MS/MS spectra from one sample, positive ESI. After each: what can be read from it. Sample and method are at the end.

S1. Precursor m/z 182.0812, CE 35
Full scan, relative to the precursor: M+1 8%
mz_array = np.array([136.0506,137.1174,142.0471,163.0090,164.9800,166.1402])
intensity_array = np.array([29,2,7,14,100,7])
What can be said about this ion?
Best ion formula, uncertain: C9H12NO3+. A better scan would help confirm this. Much of the strong signal is not assigned to this ion. RT = 12.0 min

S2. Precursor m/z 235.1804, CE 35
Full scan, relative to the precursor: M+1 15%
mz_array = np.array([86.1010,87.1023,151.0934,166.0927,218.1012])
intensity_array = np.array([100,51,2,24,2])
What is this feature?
Likely formula C14H22N2O ([M+H]+, ion C14H23N2O+). Much of the strong signal is not assigned to this ion. RT = 12.0 min

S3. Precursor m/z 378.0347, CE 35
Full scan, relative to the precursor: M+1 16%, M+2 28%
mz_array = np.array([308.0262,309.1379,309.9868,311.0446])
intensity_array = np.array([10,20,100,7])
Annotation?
Reads as inorganic or metal-containing ion. A better scan would help confirm this. Estimated probability 0.78. RT = 12.0 min

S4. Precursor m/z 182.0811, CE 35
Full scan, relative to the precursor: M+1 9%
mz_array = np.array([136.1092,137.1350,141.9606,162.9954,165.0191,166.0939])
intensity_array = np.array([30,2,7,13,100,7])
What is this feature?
Best ion formula, uncertain: C9H12NO3+. A better scan would help confirm this. Much of the strong signal is not assigned to this ion. RT = 12.0 min

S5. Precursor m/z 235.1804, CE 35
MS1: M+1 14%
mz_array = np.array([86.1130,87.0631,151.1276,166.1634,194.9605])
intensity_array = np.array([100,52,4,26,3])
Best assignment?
Best ion formula, uncertain: C14H23N2O+. A better scan would help confirm this. Much of the strong signal is not assigned to this ion. RT = 12.0 min

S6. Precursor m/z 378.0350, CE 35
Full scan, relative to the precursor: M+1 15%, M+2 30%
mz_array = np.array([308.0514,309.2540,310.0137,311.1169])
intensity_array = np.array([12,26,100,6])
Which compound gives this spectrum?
Reads as inorganic or metal-containing ion. A better scan would help confirm this. Estimated probability 0.78. RT = 12.0 min

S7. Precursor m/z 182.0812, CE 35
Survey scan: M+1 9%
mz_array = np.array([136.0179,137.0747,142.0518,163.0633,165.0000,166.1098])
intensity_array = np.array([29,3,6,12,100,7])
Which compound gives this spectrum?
Best ion formula, uncertain: C9H12NO3+. A better scan would help confirm this. Much of the strong signal is not assigned to this ion. RT = 12.0 min

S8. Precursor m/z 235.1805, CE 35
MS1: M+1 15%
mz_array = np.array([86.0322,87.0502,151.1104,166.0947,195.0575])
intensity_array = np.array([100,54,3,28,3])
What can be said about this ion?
Best ion formula, uncertain: C14H23N2O+. A better scan would help confirm this. Much of the strong signal is not assigned to this ion. RT = 12.0 min

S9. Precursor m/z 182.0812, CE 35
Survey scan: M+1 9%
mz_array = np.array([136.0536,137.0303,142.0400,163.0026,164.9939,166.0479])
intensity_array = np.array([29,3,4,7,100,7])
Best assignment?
Best ion formula, uncertain: C9H12NO3+. A better scan would help confirm this. Much of the strong signal is not assigned to this ion. RT = 12.1 min

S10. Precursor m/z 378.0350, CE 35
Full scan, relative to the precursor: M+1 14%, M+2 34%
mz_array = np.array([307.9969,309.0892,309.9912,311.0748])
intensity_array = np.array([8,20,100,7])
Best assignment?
Reads as inorganic or metal-containing ion. A better scan would help confirm this. Estimated probability 0.78. RT = 12.1 min

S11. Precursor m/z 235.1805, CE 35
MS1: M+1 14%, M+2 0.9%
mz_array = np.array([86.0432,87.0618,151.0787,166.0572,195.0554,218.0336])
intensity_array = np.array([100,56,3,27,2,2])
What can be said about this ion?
Best ion formula, uncertain: C14H23N2O+. Much of the strong signal is not assigned to this ion. RT = 12.1 min

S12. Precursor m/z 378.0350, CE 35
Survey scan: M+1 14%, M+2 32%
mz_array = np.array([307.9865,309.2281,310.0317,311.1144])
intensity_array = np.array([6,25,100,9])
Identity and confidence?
Reads as inorganic or metal-containing ion. A better scan would help confirm this. Estimated probability 0.78. RT = 12.1 min

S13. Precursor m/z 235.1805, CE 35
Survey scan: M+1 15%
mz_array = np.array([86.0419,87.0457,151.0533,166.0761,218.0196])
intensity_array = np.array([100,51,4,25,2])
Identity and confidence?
Best ion formula, uncertain: C14H23N2O+. A better scan would help confirm this. Much of the strong signal is not assigned to this ion. RT = 12.1 min

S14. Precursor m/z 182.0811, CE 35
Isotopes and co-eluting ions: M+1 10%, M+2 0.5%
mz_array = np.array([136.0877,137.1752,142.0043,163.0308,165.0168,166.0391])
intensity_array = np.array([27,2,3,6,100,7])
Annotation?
Best ion formula, uncertain: C9H12NO3+. A better scan would help confirm this. Much of the strong signal is not assigned to this ion. RT = 12.1 min

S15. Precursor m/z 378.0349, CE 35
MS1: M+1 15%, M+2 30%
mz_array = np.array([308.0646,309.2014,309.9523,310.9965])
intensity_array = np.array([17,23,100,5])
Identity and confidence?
Reads as inorganic or metal-containing ion. A better scan would help confirm this. Estimated probability 0.78. RT = 12.1 min

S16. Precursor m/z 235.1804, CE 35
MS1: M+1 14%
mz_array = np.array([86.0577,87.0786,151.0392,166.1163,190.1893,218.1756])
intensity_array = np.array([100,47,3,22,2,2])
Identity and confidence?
Best ion formula, uncertain: C14H23N2O+. A better scan would help confirm this. Much of the strong signal is not assigned to this ion. RT = 12.1 min

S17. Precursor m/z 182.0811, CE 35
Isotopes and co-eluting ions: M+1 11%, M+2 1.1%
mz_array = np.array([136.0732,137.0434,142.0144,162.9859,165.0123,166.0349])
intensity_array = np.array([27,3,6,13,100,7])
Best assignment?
Best ion formula, uncertain: C9H12NO3+. A better scan would help confirm this. Much of the strong signal is not assigned to this ion. RT = 12.2 min

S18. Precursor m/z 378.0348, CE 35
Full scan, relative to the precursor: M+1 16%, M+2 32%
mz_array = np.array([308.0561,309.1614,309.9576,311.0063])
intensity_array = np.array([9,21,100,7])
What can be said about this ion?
Reads as inorganic or metal-containing ion. A better scan would help confirm this. Estimated probability 0.78. RT = 12.2 min

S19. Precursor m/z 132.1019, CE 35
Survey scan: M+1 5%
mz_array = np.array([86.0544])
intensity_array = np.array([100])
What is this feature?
Best ion formula, uncertain: C6H14NO2+. Much of the strong signal is not assigned to this ion. RT = 12.2 min

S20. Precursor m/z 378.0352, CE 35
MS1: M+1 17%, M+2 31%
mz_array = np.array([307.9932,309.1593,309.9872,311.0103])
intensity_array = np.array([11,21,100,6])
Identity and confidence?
Reads as inorganic or metal-containing ion. Estimated probability 0.80. RT = 12.2 min

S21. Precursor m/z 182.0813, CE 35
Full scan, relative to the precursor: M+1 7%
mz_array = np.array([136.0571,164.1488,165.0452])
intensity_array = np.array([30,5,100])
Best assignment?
Best ion formula, uncertain: C9H12NO3+. A better scan would help confirm this. Much of the strong signal is not assigned to this ion. RT = 12.2 min

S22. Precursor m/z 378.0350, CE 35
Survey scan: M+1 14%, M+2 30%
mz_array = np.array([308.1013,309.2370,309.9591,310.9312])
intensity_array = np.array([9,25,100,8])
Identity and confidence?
Reads as inorganic or metal-containing ion. Estimated probability 0.80. RT = 12.2 min

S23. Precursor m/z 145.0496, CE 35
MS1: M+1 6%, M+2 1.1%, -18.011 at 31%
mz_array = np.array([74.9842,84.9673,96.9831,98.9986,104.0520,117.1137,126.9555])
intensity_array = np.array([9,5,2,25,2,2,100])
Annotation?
Best ion formula, uncertain: C6H9O4+. A better scan would help confirm this. Much of the strong signal is not assigned to this ion. RT = 12.2 min

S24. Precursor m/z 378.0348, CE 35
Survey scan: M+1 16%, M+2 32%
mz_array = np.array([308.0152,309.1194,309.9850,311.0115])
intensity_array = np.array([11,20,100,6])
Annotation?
Reads as inorganic or metal-containing ion. A better scan would help confirm this. Estimated probability 0.78. RT = 12.3 min

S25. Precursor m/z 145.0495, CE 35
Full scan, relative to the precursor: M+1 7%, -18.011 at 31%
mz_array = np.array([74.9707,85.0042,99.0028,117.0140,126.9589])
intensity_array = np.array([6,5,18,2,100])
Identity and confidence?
Best ion formula, uncertain: C6H9O4+. A better scan would help confirm this. Much of the strong signal is not assigned to this ion. RT = 12.3 min

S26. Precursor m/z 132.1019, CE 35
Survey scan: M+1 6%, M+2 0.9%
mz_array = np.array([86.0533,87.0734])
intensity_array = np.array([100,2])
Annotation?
Best ion formula, uncertain: C6H14NO2+. Much of the strong signal is not assigned to this ion. RT = 12.3 min

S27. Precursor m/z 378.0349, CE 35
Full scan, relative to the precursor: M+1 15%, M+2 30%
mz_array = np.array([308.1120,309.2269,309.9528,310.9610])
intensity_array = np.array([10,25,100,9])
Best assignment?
Reads as inorganic or metal-containing ion. Estimated probability 0.80. RT = 12.3 min

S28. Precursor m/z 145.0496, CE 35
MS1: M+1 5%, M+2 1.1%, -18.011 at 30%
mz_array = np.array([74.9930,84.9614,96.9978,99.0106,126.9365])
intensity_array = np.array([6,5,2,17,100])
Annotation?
Best ion formula, uncertain: C6H9O4+. A better scan would help confirm this. Much of the strong signal is not assigned to this ion. RT = 12.3 min

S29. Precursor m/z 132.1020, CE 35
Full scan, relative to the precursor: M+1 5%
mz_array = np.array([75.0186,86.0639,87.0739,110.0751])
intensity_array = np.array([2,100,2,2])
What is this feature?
Best ion formula, uncertain: C6H14NO2+. Much of the strong signal is not assigned to this ion. RT = 12.3 min

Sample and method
Listed for the study as a whole: Jatropha curcas, blank sample
Mass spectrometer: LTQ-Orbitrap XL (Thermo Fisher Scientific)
This injection: dev stage: stage 3; isolate: KDRI2022_SE15_JC0003; tissue: fruit; organism: Jatropha curcas
Data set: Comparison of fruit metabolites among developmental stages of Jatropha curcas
